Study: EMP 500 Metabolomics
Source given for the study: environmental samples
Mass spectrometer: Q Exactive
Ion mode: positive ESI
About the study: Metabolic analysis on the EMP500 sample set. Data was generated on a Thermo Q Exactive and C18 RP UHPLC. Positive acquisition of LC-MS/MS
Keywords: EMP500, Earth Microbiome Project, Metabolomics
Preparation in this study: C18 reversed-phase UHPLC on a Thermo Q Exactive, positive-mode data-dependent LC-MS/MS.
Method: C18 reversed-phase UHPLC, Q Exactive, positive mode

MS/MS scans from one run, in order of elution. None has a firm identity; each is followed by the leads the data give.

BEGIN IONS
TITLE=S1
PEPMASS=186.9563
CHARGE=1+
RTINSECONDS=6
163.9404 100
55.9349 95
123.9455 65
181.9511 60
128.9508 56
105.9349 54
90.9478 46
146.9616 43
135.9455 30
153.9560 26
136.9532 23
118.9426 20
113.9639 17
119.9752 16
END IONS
Reads as inorganic or metal-containing ion. Confidence 0.80.

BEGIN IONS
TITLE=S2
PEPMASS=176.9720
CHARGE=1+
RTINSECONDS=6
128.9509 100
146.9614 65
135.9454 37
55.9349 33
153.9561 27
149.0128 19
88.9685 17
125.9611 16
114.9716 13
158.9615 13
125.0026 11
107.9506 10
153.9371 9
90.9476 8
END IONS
Reads as inorganic or metal-containing ion. Confidence 0.80.

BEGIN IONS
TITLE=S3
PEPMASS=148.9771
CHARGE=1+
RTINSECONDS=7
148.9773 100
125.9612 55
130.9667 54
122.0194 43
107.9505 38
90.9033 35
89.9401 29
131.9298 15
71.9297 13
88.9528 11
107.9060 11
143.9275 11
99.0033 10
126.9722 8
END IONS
Reads as inorganic or metal-containing ion. Confidence 0.80.

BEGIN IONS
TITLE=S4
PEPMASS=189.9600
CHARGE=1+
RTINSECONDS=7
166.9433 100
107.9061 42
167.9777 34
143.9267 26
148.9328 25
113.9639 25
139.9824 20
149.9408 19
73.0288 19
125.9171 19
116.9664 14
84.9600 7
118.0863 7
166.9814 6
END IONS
Reads as inorganic or metal-containing ion. Confidence 0.80.

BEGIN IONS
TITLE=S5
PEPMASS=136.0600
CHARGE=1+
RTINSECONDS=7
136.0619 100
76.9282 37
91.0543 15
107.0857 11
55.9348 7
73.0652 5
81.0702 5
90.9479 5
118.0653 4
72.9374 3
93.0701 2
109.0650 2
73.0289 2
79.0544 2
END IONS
Best ion formula, uncertain: C4H10NO4+. A better scan would help confirm this.

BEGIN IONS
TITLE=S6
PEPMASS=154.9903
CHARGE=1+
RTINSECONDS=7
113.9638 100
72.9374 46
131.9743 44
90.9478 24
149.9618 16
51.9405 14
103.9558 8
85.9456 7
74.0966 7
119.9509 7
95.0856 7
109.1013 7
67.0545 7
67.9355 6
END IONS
Reads as inorganic or metal-containing ion. Confidence 0.80.

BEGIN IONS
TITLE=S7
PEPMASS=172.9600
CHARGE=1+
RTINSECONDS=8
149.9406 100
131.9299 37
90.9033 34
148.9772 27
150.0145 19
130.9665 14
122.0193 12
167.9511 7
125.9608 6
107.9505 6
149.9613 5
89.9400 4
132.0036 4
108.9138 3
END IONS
Reads as inorganic or metal-containing ion. Confidence 0.80.

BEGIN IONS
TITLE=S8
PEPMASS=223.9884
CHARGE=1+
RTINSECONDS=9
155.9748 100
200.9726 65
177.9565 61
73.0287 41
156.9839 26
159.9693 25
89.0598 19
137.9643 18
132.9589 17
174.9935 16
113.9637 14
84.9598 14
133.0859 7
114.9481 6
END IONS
Reads as inorganic or metal-containing ion. Confidence 0.80.

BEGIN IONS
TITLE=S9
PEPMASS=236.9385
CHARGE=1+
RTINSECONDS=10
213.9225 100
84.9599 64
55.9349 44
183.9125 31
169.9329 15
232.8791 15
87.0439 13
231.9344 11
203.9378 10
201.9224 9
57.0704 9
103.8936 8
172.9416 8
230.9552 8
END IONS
Reads as inorganic or metal-containing ion. Confidence 0.80.

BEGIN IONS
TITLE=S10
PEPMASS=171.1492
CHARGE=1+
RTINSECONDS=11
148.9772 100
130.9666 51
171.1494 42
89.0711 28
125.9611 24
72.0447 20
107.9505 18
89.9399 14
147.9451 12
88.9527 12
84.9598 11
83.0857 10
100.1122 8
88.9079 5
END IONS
Best ion formula, uncertain: C9H19N2O+. Some main peaks are unassigned, so the spectrum may be mixed.

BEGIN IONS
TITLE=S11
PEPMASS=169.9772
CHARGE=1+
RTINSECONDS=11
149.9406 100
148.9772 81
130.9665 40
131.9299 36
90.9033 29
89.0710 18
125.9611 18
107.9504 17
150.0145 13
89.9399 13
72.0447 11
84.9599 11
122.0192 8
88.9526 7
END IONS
Reads as inorganic or metal-containing ion. Confidence 0.80.

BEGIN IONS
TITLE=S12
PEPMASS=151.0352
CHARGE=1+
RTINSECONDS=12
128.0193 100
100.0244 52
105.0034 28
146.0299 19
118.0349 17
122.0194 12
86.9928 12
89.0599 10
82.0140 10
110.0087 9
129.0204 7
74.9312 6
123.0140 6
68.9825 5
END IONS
Reads as magnesium adduct ion (MgC5H7N2O2+). Confidence 0.79.

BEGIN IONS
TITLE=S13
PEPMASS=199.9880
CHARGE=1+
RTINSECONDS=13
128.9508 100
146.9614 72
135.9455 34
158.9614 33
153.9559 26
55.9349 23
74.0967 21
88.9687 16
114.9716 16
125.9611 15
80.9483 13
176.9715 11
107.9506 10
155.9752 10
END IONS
Reads as inorganic or metal-containing ion. Confidence 0.80.

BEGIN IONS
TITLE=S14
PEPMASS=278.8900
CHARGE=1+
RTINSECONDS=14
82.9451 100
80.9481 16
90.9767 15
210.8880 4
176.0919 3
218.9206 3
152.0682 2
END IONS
Reads as inorganic or metal-containing ion. A better scan would help confirm this. Confidence 0.78.

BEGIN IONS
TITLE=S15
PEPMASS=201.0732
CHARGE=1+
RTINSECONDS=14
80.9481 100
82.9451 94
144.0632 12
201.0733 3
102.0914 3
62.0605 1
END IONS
Reads as inorganic or metal-containing ion. A better scan would help confirm this. Confidence 0.78.

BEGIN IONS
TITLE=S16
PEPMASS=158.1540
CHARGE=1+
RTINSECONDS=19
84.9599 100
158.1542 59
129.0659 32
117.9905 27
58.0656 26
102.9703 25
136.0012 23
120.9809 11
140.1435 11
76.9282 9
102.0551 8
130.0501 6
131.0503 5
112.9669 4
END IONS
Best ion formula, uncertain: C9H20NO+. Some main peaks are unassigned, so the spectrum may be mixed.

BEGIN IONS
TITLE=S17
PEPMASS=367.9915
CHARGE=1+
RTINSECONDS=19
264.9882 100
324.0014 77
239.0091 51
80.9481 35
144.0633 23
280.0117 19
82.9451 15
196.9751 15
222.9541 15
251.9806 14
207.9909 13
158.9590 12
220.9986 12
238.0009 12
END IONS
Reads as metal adduct ion. Confidence 0.78.

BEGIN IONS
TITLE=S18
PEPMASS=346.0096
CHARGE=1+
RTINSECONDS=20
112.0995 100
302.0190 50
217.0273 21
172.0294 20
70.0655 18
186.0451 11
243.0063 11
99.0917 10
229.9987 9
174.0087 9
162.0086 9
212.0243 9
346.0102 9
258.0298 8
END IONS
Losses from the precursor: CO2 to 302.0190. By mass alone: 99.0917 C5H11N2+, 70.0655 C4H8N+. Commonly read as 70.0655 (proline immonium), though other structures fit.

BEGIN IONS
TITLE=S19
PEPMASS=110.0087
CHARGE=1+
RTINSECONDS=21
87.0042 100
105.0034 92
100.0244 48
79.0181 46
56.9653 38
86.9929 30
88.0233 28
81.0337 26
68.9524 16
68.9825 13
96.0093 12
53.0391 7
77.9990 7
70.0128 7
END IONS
Reads as magnesium adduct ion (MgC3H4NO2+). Confidence 0.94.

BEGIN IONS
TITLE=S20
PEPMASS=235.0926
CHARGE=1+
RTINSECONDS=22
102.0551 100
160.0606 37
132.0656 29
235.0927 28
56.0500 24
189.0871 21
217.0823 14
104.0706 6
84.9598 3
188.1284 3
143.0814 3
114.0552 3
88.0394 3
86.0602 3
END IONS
[M+H]+ of C8H14N2O6, probably Ethylenediaminetriacetic acid, O=C(O)CNCCN(CC(=O)O)CC(=O)O. Class: Carboxylic acids and derivatives. Confidence 0.71.
Assigned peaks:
  235.0927 precursor
  217.0823 C8H13N2O5+ (H2O lost)
  189.0871 C7H13N2O4+ (CH2O2 lost)
  160.0606 C6H10NO4+ (C2H5NO2 lost)
  132.0656 C5H10NO3+
  104.0706 C4H10NO2+
  102.0551 C4H8NO2+
  56.0500 C3H6N+
Candidates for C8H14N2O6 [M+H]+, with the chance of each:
  Ethylenediaminetriacetic acid, O=C(O)CNCCN(CC(=O)O)CC(=O)O: 0.71
  something else: 0.29

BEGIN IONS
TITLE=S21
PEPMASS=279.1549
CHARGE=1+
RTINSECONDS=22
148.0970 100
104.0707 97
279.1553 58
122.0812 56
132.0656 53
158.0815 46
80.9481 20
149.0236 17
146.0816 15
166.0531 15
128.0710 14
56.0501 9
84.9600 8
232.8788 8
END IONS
Likely formula C11H22N2O6 ([M+H]+, ion C11H23N2O6+). Confidence 0.74.
Assigned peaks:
  279.1553 precursor
  158.0815 C7H12NO3+
  149.0236 C8H5O3+
  148.0970 C6H14NO3+
  146.0816 C6H12NO3+
  132.0656 C5H10NO3+
  128.0710 C6H10NO2+
  122.0812 C4H12NO3+
  104.0707 C4H10NO2+
  56.0501 C3H6N+

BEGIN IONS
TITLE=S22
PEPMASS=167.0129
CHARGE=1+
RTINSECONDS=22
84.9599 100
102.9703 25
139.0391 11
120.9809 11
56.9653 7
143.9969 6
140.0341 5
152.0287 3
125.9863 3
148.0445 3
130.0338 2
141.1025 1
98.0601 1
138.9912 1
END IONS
Reads as inorganic or metal-containing ion. Confidence 0.80.

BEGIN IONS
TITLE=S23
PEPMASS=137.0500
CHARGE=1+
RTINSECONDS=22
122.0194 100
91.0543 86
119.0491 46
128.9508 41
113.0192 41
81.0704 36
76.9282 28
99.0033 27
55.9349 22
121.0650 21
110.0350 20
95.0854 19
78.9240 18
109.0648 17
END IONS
No confident match or formula.

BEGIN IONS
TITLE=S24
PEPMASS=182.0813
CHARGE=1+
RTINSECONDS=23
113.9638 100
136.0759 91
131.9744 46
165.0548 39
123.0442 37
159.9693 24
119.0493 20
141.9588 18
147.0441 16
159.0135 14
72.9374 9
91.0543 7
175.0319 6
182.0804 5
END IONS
Ion formula C9H12NO3+; adduct and structure open. Class: Carboxylic acids and derivatives. Confidence 1.00.
Assigned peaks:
  182.0804 precursor
  165.0548 C9H9O3+ (NH3 lost)
  147.0441 C9H7O2+ (H2O + NH3 lost)
  136.0759 C8H10NO+ (CH2O2 lost)
  123.0442 C7H7O2+ (C2H5NO lost)
  119.0493 C8H7O+ (CH5NO2 lost)
  91.0543 C7H7+ (C2H5NO3 lost)

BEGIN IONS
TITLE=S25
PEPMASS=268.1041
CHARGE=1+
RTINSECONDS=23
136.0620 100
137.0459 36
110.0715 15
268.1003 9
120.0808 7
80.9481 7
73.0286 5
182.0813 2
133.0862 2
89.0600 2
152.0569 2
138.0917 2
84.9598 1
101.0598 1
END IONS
[M+H]+ of C10H13N5O4, probably Adenosine, Nc1ncnc2c1ncn2C1OC(CO)C(O)C1O. Class: Purine nucleosides. Confidence 0.76.
Assigned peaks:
  137.0459 C5H5N4O+
  136.0620 C5H6N5+ protonated adenine
  120.0808 C8H10N+
  110.0715 C5H8N3+
  73.0286 C3H5O2+
Candidates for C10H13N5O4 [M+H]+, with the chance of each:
  Adenosine, Nc1ncnc2c1ncn2C1OC(CO)C(O)C1O: 0.76
  something else: 0.24

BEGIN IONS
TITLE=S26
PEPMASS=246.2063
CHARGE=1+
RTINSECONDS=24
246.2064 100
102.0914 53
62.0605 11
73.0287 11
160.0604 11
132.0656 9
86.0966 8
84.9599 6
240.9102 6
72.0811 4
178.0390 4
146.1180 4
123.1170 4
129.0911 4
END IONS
Likely formula C13H27NO3 ([M+H]+, ion C13H28NO3+). Confidence 0.83.
Assigned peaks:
  246.2064 precursor
  146.1180 C7H16NO2+
  132.0656 C5H10NO3+
  129.0911 C7H13O2+
  123.1170 C9H15+
  102.0914 C5H12NO+
  86.0966 C5H12N+
  73.0287 C3H5O2+
  72.0811 C4H10N+
  62.0605 C2H8NO+

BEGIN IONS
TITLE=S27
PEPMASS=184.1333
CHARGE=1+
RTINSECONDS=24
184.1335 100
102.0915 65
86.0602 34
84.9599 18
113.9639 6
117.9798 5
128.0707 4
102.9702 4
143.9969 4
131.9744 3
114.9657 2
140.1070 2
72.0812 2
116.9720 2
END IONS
Likely formula C10H17NO2 ([M+H]+, ion C10H18NO2+). Confidence 0.82.
Assigned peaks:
  184.1335 precursor
  128.0707 C6H10NO2+ (C4H8 lost)
  102.0915 C5H12NO+ (C5H6O lost)
  86.0602 C4H8NO+ (C6H10O lost)

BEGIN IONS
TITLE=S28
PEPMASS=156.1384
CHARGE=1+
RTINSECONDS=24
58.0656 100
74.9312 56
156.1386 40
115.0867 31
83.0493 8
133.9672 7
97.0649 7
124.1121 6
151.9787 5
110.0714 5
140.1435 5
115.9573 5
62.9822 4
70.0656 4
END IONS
Tentatively Triacetonamine, CC1(C)CC(=O)CC(C)(C)N1 (C9H17NO, [M+H]+). Confidence 0.64.
Assigned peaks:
  156.1386 precursor
  124.1121 C8H14N+ (CH4O lost)
  97.0649 C6H9O+ (C3H9N lost)
  83.0493 C5H7O+ (C4H11N lost)
  70.0656 C4H8N+ (C5H10O lost)
  58.0656 C3H8N+ (C6H10O lost)
Candidates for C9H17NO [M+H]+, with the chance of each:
  Triacetonamine, CC1(C)CC(=O)CC(C)(C)N1: 0.64
  2,2,6,6-tetramethylpiperidin-3-one, CC1(C)CCC(=O)C(C)(C)N1: 0.03
  something else: 0.33

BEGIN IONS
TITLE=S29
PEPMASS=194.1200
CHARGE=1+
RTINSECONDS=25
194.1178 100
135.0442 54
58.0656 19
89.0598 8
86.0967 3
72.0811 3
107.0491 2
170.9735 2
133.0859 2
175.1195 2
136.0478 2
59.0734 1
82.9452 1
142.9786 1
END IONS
Likely formula C11H15NO2 ([M+H]+, ion C11H16NO2+). Confidence 0.84.
Assigned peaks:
  194.1178 precursor
  135.0442 C8H7O2+ (C3H9N lost)
  107.0491 C7H7O+ (C4H9NO lost)
  86.0967 C5H12N+
  72.0811 C4H10N+
  58.0656 C3H8N+
Candidates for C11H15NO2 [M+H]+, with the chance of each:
  Butyl 4-aminobenzoate, CCCCOC(=O)c1ccc(N)cc1: 0.20
  pentyl pyridine-4-carboxylate, CCCCCOC(=O)c1ccncc1: 0.04
  something else: 0.76
